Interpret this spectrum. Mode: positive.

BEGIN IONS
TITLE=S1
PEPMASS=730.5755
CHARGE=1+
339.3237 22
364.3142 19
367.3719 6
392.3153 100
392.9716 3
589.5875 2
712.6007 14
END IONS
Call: Ion formula C41H81NO7P+; adduct and structure open. A better scan would help confirm this. Retention 60.0 min.
Annotated peaks: 392.3153 C24H42NO3+

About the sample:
Organism or sample type: Homo sapiens
Instrument: LTQ Orbitrap Velos
Preparation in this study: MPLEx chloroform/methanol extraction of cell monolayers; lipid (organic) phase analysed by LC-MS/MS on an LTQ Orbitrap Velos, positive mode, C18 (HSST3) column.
Material: cultured lung cells, lipid extract
Time: 0 h
Strain: Calu-3
Extract: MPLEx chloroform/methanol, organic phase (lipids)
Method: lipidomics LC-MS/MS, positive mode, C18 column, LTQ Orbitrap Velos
Treatment: mock infection
Dataset: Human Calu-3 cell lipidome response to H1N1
